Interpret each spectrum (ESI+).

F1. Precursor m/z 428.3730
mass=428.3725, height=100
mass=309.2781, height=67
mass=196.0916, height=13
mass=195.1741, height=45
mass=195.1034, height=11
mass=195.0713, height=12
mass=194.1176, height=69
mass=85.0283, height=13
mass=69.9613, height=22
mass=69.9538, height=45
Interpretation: Fragment formulas: 309.2781 C20H37O2+, 195.1741 C13H23O+, 194.1176 C11H16NO2+, 85.0283 C4H5O2+. Tentative composition C25H50NO4+.

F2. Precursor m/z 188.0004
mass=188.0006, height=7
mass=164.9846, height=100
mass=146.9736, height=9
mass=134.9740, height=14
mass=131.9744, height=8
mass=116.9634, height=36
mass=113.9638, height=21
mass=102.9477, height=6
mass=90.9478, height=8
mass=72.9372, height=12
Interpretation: Reads as inorganic or metal-containing ion.

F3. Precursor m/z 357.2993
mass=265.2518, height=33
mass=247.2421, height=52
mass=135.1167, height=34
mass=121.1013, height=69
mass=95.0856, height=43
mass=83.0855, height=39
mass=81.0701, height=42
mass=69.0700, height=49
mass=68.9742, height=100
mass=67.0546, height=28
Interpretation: Fragment formulas: 247.2421 C18H31+, 121.1013 C9H13+. The ion is C21H41O4+. Likely class: Glycerolipids.

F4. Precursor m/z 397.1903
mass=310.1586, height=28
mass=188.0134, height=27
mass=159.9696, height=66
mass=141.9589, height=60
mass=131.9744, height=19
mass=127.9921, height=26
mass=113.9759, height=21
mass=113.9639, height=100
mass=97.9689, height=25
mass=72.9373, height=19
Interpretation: Likely iron adduct ion: FeC17H33N4O3+.

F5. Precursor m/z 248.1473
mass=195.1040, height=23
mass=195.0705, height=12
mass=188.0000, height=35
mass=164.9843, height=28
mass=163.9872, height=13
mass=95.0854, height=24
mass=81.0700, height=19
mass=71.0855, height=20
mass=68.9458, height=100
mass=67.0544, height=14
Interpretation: Fragments with one fitting formula: 95.0854 C7H11+, 81.0700 C6H9+, 71.0855 C5H11+. No formula scored well. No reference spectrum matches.

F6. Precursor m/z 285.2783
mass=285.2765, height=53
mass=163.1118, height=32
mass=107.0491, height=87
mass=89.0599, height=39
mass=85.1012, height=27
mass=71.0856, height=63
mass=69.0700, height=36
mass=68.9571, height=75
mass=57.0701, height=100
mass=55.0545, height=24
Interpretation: Fragments with one fitting formula: 89.0599 C4H9O2+, 71.0856 C5H11+, 57.0701 C4H9+. No formula scored well. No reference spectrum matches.

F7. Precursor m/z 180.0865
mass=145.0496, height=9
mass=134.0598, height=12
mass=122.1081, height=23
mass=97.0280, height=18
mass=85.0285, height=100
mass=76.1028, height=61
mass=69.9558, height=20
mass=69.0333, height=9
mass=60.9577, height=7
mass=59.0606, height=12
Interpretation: Fragments: 145.0496 C6H9O4+, 97.0280 C5H5O2+, 85.0285 C4H5O2+, 69.0333 C4H5O+. Tentative composition C6H14NO5+.

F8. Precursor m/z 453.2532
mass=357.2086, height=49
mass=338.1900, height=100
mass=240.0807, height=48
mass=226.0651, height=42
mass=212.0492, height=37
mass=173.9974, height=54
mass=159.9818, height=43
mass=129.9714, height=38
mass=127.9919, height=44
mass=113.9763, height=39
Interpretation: Tentative formulas, best first: C22H37N4O4S+ (score 0.15, explains 84%). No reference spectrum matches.

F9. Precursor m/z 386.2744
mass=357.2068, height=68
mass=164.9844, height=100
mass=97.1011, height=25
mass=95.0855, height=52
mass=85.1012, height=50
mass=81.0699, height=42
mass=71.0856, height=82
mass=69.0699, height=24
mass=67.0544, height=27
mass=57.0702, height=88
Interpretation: Fragments with one fitting formula: 95.0855 C7H11+, 71.0856 C5H11+, 57.0702 C4H9+. No formula scored well. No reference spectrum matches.

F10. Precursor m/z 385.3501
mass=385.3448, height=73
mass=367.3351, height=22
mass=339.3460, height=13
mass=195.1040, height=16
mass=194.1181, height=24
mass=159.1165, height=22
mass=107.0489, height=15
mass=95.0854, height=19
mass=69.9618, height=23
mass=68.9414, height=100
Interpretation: Losses from the precursor: CH2O2 to 339.3460. Fragments with one fitting formula: 159.1165 C12H15+, 107.0489 C7H7O+, 95.0854 C7H11+. No formula scored well. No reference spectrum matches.

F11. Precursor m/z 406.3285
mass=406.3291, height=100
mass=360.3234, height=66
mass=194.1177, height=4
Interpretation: Losses from the precursor: CH2O2 to 360.3234. Tentative formulas, best first: C20H44N3O5+ (score 0.18, explains 78%). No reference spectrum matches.

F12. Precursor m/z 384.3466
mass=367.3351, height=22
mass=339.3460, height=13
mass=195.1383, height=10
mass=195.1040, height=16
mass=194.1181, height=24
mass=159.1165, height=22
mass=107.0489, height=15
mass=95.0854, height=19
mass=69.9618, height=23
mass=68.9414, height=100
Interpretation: Fragments with one fitting formula: 159.1165 C12H15+, 107.0489 C7H7O+, 95.0854 C7H11+. No formula scored well. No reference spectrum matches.

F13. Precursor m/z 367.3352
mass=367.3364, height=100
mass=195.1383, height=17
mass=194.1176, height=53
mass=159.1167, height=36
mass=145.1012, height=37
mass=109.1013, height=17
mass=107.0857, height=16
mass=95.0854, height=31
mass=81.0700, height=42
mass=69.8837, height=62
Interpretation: Assigned ions: 145.1012 C11H13+, 81.0700 C6H9+. Tentative composition C27H43+.

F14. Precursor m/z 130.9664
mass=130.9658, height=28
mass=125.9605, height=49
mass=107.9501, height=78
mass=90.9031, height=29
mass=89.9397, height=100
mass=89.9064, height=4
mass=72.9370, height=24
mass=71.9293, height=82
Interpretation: Reads as inorganic or metal-containing ion.

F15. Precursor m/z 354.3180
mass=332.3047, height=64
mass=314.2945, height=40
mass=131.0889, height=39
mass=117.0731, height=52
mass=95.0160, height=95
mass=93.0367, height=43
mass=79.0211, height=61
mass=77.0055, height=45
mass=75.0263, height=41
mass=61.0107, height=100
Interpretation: No formula scored well. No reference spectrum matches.

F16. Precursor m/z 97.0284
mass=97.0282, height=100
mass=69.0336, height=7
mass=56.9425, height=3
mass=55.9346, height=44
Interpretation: Losses from the precursor: CO to 69.0336. Tentative composition C5H5O2+.

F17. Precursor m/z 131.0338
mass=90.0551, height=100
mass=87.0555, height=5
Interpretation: Tentative composition C5H7O4+. Much of the strong signal is not assigned to this ion.

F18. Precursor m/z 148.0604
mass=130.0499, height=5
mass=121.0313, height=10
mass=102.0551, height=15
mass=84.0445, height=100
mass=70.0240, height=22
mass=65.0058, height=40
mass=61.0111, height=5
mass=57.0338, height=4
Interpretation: Losses from the precursor: CH2O2 to 102.0551, CH2O2 + H2O to 84.0445. Assigned ions: 130.0499 C5H8NO3+, 102.0551 C4H8NO2+, 84.0445 C4H6NO+. Ion C5H10NO4+, likely [M+H]+ of C5H9NO4; structure open.
Ranked candidates for C5H9NO4 [M+H]+: glutamic acid, NC(CCC(=O)O)C(=O)O 0.33; 4-Hydroxyglutamate semialdehyde, NC(CC(O)C=O)C(=O)O 0.08; 2-hydroxyglutaramic acid, NC(=O)CCC(O)C(=O)O 0.03; something else 0.56

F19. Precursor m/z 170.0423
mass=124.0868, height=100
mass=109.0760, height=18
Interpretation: Tentative composition C5H9NNaO4+. Much of the strong signal is not assigned to this ion.

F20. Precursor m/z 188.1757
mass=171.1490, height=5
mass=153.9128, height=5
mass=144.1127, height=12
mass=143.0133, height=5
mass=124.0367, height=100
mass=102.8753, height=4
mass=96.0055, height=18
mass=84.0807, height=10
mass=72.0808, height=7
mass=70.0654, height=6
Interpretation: Fragment formulas: 144.1127 C6H14N3O+, 84.0807 C5H10N+, 72.0808 C4H10N+, 70.0654 C4H8N+. Tentative composition C9H22N3O+.

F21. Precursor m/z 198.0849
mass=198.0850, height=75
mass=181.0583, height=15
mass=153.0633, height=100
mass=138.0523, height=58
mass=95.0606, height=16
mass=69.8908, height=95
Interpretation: Losses from the precursor: NH3 to 181.0583, CH3NO to 153.0633. Fragments: 153.0633 C5H10N2NaO2+, 138.0523 C5H9NNaO2+. Ion C6H13N3NaO3+, likely [M+Na]+ of C6H13N3O3; structure open. Likely class: Carboxylic acids and derivatives.
Ranked candidates for C6H13N3O3 [M+Na]+: Citrulline, NC(=O)NCCCC(N)C(=O)O 0.41; Carbamoyl (2R)-2,5-diaminopentanoate, NCCCC(N)C(=O)OC(N)=O 0.03; something else 0.56

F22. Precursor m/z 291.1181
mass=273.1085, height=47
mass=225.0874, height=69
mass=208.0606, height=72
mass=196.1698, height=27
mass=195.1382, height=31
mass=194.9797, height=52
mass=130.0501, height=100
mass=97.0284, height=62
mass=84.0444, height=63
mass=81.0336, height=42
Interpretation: Losses from the precursor: H2O to 273.1085. Peaks explained: 225.0874 C10H13N2O4+, 208.0606 C10H10NO4+, 130.0501 C5H8NO3+. Ion C11H19N2O7+, likely [M+H]+ of C11H18N2O7; structure open. Likely class: Carboxylic acids and derivatives.
Ranked candidates: Chrysopine, NC(=O)CCC1NCC2(OCC(O)C(O)C2O)OC1=O as [M+H]+ 0.25; NC(=O)CCC(NCC(=O)C(O)C(O)C(O)CO)C(=O)O as [M+H-H2O]+ 0.21; something else 0.54

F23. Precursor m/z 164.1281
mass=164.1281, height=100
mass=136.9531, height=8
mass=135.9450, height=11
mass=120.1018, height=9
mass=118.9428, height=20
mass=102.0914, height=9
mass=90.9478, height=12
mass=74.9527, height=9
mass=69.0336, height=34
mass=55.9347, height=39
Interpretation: Tentative composition C7H18NO3+. This spectrum alone may not be enough to confirm it.

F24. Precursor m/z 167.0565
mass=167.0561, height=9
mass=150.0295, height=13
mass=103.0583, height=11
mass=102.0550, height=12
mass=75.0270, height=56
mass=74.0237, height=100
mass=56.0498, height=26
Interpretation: Losses from the precursor: NH3 to 150.0295. Fragments with one fitting formula: 150.0295 C6H4N3O2+, 74.0237 C2H4NO2+, 56.0498 C3H6N+. No formula scored well. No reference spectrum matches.

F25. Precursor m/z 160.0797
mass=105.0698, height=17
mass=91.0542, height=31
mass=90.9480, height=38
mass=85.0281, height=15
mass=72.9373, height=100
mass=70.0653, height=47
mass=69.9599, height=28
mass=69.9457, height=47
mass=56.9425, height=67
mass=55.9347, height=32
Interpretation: Fragments with one fitting formula: 70.0653 C4H8N+. No formula scored well. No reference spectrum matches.

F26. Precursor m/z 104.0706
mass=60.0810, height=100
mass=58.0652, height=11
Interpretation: Losses from the precursor: CO2 to 60.0810, CH2O2 to 58.0652. Main product ions: 60.0810 C3H10N+, 58.0652 C3H8N+. Ion C4H10NO2+, likely [M+H]+ of C4H9NO2; structure open.
Ranked candidates: 2-aminobutyric acid, CCC(N)C(=O)O as [M+H]+ 0.14; gamma-Aminobutyric acid, NCCCC(=O)O as [M+H]+ 0.03; carboxy(trimethyl)azanium, C[N+](C)(C)C(=O)O as [M]+ 0.03; something else 0.80

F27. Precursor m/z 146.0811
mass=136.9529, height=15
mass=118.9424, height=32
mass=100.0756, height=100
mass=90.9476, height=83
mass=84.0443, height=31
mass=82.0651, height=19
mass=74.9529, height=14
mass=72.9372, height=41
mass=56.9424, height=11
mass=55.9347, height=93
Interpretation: Losses from the precursor: CH2O2 to 100.0756, CH2O2 + H2O to 82.0651. Assigned ions: 100.0756 C5H10NO+, 84.0443 C4H6NO+, 82.0651 C5H8N+. Ion C6H12NO3+, likely [M+H]+ of C6H11NO3; structure open. Much of the strong signal is not assigned to this ion.

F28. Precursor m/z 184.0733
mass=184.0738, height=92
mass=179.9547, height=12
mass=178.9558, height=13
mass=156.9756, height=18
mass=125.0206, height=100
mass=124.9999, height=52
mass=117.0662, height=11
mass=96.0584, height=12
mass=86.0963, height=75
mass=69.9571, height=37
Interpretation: Losses from the precursor: C3H9N to 124.9999, H3PO4 to 86.0963. Fragments with one fitting formula: 117.0662 C4H9N2O2+, 86.0963 C5H12N+. No formula scored well. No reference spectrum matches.

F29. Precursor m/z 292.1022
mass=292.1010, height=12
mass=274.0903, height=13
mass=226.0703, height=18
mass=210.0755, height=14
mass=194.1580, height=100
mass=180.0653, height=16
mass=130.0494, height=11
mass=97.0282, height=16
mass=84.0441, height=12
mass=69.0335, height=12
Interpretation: Losses from the precursor: C6H10O5 to 130.0494. Assigned ions: 226.0703 C10H12NO5+, 97.0282 C5H5O2+. Tentative composition C11H18NO8+.

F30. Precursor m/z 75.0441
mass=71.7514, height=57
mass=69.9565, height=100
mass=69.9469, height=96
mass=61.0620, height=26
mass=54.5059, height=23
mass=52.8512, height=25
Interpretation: Ion C3H7O2+, likely [M+H]+ of C3H6O2; structure open. Much of the strong signal is not assigned to this ion.
